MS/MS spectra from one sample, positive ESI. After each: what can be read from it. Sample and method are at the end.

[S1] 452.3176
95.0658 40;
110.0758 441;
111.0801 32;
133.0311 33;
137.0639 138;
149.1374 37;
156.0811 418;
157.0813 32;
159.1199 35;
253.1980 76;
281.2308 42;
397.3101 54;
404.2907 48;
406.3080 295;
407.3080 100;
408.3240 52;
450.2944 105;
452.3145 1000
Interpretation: C24H42N3O5+; most likely C24H41N3O5 as [M+H]+. No structure assigned. Class: Carboxylic acids and derivatives. Retention time: 4.5 min.
Structure candidates for C24H41N3O5 [M+H]+, most likely first: O=C(O)CCCCCCCCCCCCCCCCC(=O)NC(Cc1cnc[nH]1)C(=O)O (in silico), p=12%; O=C(CCCCCCCC1OC1CCCCCCCCO)NC(Cc1cnc[nH]1)C(=O)O (in silico), p=4%; something else, p=84%
Assigned peaks: 156.0811 C11H10N+; 281.2308 C21H29+; 397.3101 C22H41N2O4+; 404.2907 C23H38N3O3+; 406.3080 C23H40N3O3+; 408.3240 C23H42N3O3+; 452.3145 C24H42N3O5+ precursor

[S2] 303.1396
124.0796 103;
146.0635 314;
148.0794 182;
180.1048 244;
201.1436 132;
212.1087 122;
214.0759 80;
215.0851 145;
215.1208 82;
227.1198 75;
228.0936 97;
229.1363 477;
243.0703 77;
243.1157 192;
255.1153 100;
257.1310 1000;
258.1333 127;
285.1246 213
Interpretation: Best ion formula, uncertain: C13H23N2O4S+. This scan alone may not settle the call. Retention time: 4.2 min.
Assigned peaks: 146.0635 C6H12NOS+; 148.0794 C6H14NOS+; 180.1048 C7H18NO2S+; 201.1436 C10H21N2S+; 215.0851 C9H15N2O2S+; 229.1363 C11H21N2OS+; 243.0703 C11H15O4S+; 243.1157 C11H19N2O2S+; 257.1310 C12H21N2O2S+

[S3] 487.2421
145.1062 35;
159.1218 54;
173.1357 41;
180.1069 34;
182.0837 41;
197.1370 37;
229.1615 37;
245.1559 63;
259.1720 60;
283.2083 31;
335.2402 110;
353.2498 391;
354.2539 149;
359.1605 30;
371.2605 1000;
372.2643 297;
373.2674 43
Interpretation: Best ion formula, uncertain: C24H39O8S+. Class: Steroids and steroid derivatives. Retention time: 4.7 min.
Structure candidates for C24H38O8S [M+H]+, most likely first: CC(CCC(=O)O)C1CCC2C3C(OS(=O)(=O)O)CC4CC(=O)CCC4(C)C3CC(O)C12C, p=22%; CC(CCC(=O)O)C1CCC2C3C(O)C=C4CC(OS(=O)(=O)O)CCC4(C)C3CC(O)C12C (in silico), p=3%; something else, p=75%
Assigned peaks: 159.1218 C9H19S+; 173.1357 C10H21S+; 245.1559 C16H21O2+; 335.2402 C21H35OS+; 353.2498 C21H37O2S+; 371.2605 C21H39O3S+

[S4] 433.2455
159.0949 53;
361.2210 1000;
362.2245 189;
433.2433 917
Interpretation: Best ion formula, uncertain: C19H38NaO9+. Retention time: 4.3 min.
Structure candidates for C19H38O9 [M+Na]+, most likely first: CCCCOCCOCCOCCOCCOCCOCCOCCC(=O)O, p=23%; something else, p=77%

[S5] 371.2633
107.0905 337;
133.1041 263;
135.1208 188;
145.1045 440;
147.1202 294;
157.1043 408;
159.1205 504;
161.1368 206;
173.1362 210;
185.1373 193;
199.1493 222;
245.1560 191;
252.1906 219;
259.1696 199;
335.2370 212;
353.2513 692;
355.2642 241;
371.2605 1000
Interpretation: Best ion formula, uncertain: C24H35O3+. This scan alone may not settle the call. Some main peaks are unassigned, so the spectrum may be mixed. Retention time: 4.7 min.

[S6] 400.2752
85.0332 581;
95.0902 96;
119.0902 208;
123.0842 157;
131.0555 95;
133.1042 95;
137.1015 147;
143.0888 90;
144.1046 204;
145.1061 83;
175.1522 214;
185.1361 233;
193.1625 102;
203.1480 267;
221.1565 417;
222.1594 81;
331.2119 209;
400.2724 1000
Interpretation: The ion is C21H38NO6+. Some main peaks are unassigned, so the spectrum may be mixed. Retention time: 4.7 min.

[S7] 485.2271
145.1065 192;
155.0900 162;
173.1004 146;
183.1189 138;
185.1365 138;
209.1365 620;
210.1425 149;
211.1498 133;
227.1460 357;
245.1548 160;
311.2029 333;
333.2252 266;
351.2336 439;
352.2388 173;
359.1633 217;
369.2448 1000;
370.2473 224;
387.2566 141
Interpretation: C24H37O8S+; most likely C24H36O8S as [M+H]+. No structure assigned. Class: Steroids and steroid derivatives. Retention time: 4.5 min.
Assigned peaks: 145.1065 C8H17S+; 155.0900 C9H15S+; 173.1004 C9H17OS+; 183.1189 C14H15+; 185.1365 C11H21S+; 209.1365 C13H21S+; 211.1498 C16H19+; 245.1548 C16H21O2+; 333.2252 C21H33OS+; 369.2448 C21H37O3S+; 387.2566 C24H35O4+

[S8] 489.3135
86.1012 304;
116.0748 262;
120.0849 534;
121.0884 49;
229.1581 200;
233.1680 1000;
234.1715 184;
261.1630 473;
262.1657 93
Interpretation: Best ion formula, uncertain: C26H41N4O5+. Class: Polypeptides. This scan alone may not settle the call. Retention time: 4.4 min.
Assigned peaks: 233.1680 C14H21N2O+

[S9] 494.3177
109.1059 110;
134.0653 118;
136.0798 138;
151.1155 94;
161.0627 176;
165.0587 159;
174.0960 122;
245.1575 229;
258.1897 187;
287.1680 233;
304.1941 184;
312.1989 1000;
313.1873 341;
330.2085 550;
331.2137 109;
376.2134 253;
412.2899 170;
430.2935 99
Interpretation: Best ion formula, uncertain: C27H44NO7+. This spectrum alone may not be enough to confirm it. Retention time: 4.8 min.

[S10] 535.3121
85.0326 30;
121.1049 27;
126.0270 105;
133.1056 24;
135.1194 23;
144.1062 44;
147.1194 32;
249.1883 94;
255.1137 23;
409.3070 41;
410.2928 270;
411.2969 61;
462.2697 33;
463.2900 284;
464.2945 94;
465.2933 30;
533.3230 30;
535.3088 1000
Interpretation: Best ion formula, uncertain: C25H47N2O8S+. This scan alone may not settle the call. Retention time: 4.7 min.
Structure candidates for C25H46N2O8S [M+H]+, most likely first: C[N+](C)(C)CC(CC(=O)[O-])OC(=O)CCCCCCCC=CCCCCCC(=O)NCCS(=O)(=O)O (in silico), p=12%; something else, p=88%
Assigned peaks: 133.1056 C7H17S+; 255.1137 C15H15N2O2+; 409.3070 C23H41N2O4+; 463.2900 C22H43N2O6S+; 535.3088 C25H47N2O8S+ precursor

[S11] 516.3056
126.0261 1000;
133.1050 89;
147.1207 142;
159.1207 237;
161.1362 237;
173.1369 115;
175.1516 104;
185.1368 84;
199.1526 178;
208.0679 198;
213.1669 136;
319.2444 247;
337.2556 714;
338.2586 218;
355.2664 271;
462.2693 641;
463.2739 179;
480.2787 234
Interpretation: The ion is C26H46NO7S+. Class: Steroids and steroid derivatives. Retention time: 4.2 min.
Assigned peaks: 133.1050 C7H17S+; 147.1207 C8H19S+; 159.1207 C9H19S+; 161.1362 C9H21S+; 173.1369 C10H21S+; 175.1516 C10H23S+; 185.1368 C11H21S+; 199.1526 C12H23S+; 462.2693 C26H40NO4S+; 480.2787 C26H42NO5S+

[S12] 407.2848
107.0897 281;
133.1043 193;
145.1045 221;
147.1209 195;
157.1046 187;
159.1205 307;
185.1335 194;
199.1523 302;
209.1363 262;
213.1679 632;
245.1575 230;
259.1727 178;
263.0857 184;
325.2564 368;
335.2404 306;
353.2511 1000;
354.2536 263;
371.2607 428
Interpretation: The ion is C24H39O5+. This scan alone may not settle the call. Retention time: 4.7 min.

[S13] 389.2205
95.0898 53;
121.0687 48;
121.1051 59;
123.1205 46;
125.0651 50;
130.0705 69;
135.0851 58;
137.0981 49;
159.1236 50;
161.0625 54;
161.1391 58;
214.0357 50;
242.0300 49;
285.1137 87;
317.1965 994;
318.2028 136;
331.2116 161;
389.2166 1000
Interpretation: Best ion formula, uncertain: C17H34NaO8+. This scan alone may not settle the call. Retention time: 4.2 min.
Structure candidates for C17H34O8 [M+Na]+, most likely first: CCCCOCCOCCOCCOCCOCCOCCC(=O)O, p=23%; something else, p=77%
Assigned peaks: 137.0981 C9H13O+; 389.2166 C17H34NaO8+ precursor

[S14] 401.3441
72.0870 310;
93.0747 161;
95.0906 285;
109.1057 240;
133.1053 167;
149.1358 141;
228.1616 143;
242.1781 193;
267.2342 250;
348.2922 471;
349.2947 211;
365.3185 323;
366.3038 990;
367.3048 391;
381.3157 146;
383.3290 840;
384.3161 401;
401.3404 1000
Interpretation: Best ion formula, uncertain: C22H45N2O4+. Retention time: 4.7 min.
Assigned peaks: 228.1616 C12H22NO3+; 242.1781 C13H24NO3+; 267.2342 C17H31O2+; 348.2922 C22H38NO2+; 365.3185 C22H41N2O2+; 366.3038 C22H40NO3+; 383.3290 C22H43N2O3+; 384.3161 C22H42NO4+; 401.3404 C22H45N2O4+ precursor

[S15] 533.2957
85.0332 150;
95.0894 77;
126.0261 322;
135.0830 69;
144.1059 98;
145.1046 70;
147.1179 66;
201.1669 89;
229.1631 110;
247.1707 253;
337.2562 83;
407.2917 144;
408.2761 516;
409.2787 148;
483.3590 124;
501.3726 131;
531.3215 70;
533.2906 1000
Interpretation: Formula: undetermined. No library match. Retention time: 4.5 min.

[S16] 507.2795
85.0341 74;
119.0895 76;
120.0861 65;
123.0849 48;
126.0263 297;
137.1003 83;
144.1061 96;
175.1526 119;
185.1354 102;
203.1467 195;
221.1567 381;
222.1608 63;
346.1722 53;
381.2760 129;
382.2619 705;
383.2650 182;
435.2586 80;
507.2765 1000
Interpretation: Best ion formula, uncertain: C23H43N2O8S+. Retention time: 4.2 min.
Assigned peaks: 119.0895 C6H15S+; 120.0861 C5H14NS+; 175.1526 C10H23S+; 185.1354 C11H21S+; 203.1467 C11H23OS+; 346.1722 C16H28NO5S+; 381.2760 C21H37N2O4+; 435.2586 C20H39N2O6S+; 507.2765 C23H43N2O8S+ precursor

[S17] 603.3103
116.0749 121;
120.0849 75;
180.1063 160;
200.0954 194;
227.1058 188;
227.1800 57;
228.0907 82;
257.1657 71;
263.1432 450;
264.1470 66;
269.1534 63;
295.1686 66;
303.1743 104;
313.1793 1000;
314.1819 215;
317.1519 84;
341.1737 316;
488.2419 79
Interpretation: Best ion formula, uncertain: C30H43N4O9+. Retention time: 4.6 min.
Assigned peaks: 227.1058 C10H15N2O4+; 227.1800 C17H23+; 257.1657 C16H21N2O+; 317.1519 C17H21N2O4+; 488.2419 C25H34N3O7+

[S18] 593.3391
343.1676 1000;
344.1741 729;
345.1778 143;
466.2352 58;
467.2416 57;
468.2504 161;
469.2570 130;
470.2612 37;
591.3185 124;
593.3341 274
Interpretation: C33H45N4O6+; most likely C33H44N4O6 as [M+H]+. No structure assigned. Class: Tetrapyrroles and derivatives. This scan alone may not settle the call. Retention time: 4.4 min.
Structure candidates for C33H44N4O6 [M+H]+, most likely first: CCC1=C(C)C(=O)NC1CC1=NC(=Cc2[nH]c(CC3NC(=O)C(CC)C3C)c(C)c2CCC(=O)O)C(CCC(=O)O)=C1C (in silico), p=10%; CCC=C(C)C(Cc1[nH]c(C=C2N=C(CC3NC(=O)C(C)=C3CC)C(C)=C2CCC(=O)O)c(CCC(=O)O)c1C)NC=O, p=3%; something else, p=87%
Assigned peaks: 343.1676 C19H23N2O4+; 466.2352 C26H32N3O5+; 467.2416 C28H35O6+; 468.2504 C26H34N3O5+; 469.2570 C28H37O6+; 593.3341 C33H45N4O6+ precursor

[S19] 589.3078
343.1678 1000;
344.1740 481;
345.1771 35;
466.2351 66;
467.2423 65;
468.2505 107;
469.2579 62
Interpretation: Tentatively C=CC1=C(C)C(CC2=NC(=Cc3[nH]c(CC4NC(=O)C(C)=C4CC)c(C)c3CCC(=O)O)C(CCC(=O)O)=C2C)NC1=O (C33H40N4O6, [M+H]+). Class: Tetrapyrroles and derivatives. Retention time: 4.4 min.
Structure candidates for C33H40N4O6 [M+H]+, most likely first: C=CC1=C(C)C(CC2=NC(=Cc3[nH]c(CC4NC(=O)C(C)=C4CC)c(C)c3CCC(=O)O)C(CCC(=O)O)=C2C)NC1=O, p=55%; something else, p=45%
Assigned peaks: 343.1678 C19H23N2O4+; 466.2351 C26H32N3O5+; 467.2423 C28H35O6+; 468.2505 C26H34N3O5+; 469.2579 C28H37O6+

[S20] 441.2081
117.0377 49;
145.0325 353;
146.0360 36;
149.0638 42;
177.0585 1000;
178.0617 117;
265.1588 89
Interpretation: Tentatively Diferuloyl putrescine, COc1cc(C=CC(=O)NCCCCNC(=O)C=Cc2ccc(O)c(OC)c2)ccc1O (C24H28N2O6, [M+H]+). This scan alone may not settle the call. Retention time: 4.3 min.
Structure candidates for C24H28N2O6 [M+H]+, most likely first: Diferuloyl putrescine, COc1cc(C=CC(=O)NCCCCNC(=O)C=Cc2ccc(O)c(OC)c2)ccc1O, p=58%; something else, p=42%

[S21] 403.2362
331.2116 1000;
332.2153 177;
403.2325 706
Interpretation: C18H36NaO8+; most likely C18H36O8 as [M+Na]+. No structure assigned. This scan alone may not settle the call. Retention time: 4.5 min.
Structure candidates for C18H36O8 [M+Na]+, most likely first: CC(O)COC(C)COC(C)COC(C)COC(C)COCCC(=O)O, p=15%; CCC(C)COCCOCCOCCOCCOCCOCCC(=O)O, p=11%; something else, p=74%

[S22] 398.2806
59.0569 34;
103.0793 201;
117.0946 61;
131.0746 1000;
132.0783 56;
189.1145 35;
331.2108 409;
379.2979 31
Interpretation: Best ion formula, uncertain: C18H40NO8+. This ion alone may not settle the call. Retention time: 4.5 min.
Assigned peaks: 331.2108 C17H31O6+

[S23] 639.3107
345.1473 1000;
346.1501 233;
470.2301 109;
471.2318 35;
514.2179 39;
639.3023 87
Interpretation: C33H43N4O9+; most likely C33H42N4O9 as [M+H]+. No structure assigned. Class: Tetrapyrroles and derivatives. Retention time: 4.3 min.
Assigned peaks: 345.1473 C18H21N2O5+; 470.2301 C25H32N3O6+; 639.3023 C33H43N4O9+ precursor

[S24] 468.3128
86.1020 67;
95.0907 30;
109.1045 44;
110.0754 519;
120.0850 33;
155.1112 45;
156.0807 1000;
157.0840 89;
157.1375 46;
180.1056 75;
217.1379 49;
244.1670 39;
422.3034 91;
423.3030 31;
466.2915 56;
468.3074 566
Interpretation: Best ion formula, uncertain: C24H42N3O6+. This scan alone may not settle the call. Retention time: 4.3 min.
Assigned peaks: 156.0807 C11H10N+; 422.3034 C23H40N3O4+; 468.3074 C24H42N3O6+ precursor

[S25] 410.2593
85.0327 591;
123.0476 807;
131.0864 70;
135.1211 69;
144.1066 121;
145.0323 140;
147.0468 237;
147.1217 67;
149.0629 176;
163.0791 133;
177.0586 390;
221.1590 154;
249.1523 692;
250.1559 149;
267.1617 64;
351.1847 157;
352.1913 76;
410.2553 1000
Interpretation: Mass differences fit C3H9N to 351.1847. Formula: undetermined. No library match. Retention time: 4.3 min.

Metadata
Acquired on: impact
Preparation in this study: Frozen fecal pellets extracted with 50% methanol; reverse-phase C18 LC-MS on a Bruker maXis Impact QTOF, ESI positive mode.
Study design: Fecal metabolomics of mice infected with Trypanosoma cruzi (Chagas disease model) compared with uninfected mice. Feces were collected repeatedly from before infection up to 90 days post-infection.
Run type: pooled QC
Method: LC-MS C18 positive ESI, maXis Impact
MassIVE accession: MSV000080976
